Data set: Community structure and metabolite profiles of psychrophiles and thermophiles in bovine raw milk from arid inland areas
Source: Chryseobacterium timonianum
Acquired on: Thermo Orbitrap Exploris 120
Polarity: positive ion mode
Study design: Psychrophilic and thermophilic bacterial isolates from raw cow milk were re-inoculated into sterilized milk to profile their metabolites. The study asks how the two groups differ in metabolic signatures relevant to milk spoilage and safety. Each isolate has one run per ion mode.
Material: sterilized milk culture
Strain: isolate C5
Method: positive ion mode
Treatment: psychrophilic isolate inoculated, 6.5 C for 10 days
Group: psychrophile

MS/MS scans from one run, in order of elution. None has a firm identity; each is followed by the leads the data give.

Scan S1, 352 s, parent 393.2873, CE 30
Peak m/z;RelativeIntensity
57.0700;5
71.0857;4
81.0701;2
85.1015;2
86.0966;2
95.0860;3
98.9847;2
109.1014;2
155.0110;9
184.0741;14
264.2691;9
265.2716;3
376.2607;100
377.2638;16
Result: Tentatively CC(C)(C)C(=O)Nc1cc(NC(=O)C(C)(C)C)cc(NC(=O)C(C)(C)C)c1 (C21H33N3O3, [M+NH4]+). This ion alone may not settle the call. (p = 0.68).
Peak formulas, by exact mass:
- m/z 57.0700 C4H9+
- m/z 184.0741 C10H8N4+•
- m/z 264.2691 C18H34N+
- m/z 376.2607 C21H34N3O3+ (NH3 lost)

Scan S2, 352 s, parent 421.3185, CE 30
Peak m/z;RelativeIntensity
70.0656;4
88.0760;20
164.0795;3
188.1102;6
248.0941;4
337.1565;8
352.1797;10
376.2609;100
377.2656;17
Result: Losses from the precursor: C2H7N to 376.2609. Low-mass fragments fit 88.0760 C4H10NO+. Candidate ion formulas, none certain: C23H41N4O3+, score 0.28. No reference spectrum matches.

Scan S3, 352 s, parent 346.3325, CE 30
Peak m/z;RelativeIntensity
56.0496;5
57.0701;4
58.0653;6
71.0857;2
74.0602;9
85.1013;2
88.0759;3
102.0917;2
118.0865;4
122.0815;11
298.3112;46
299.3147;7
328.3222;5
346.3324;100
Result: [M+H]+ of C20H43NO3; a weak lead is N,N-bis(2-hydroxyethyl)hexadecan-1-amine oxide, CCCCCCCCCCCCCCCC[N+]([O-])(CCO)CCO or something close to it. Class: Organonitrogen compounds. (p = 0.61).
Candidates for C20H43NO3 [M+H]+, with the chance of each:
- 0.61 N,N-bis(2-hydroxyethyl)hexadecan-1-amine oxide, CCCCCCCCCCCCCCCC[N+]([O-])(CCO)CCO
- 0.39 something else
Peak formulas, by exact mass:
- m/z 56.0496 C3H6N+
- m/z 57.0701 C4H9+
- m/z 58.0653 C3H8N+
- m/z 71.0857 C5H11+
- m/z 74.0602 C3H8NO+
- m/z 85.1013 C6H13+
- m/z 88.0759 C4H10NO+
- m/z 102.0917 C5H12NO+
- m/z 118.0865 C5H12NO2+
- m/z 122.0815 C4H12NO3+
- m/z 298.3112 C19H40NO+ (CH4O2 lost)
- m/z 328.3222 C20H42NO2+ (H2O lost)
- m/z 346.3324 precursor
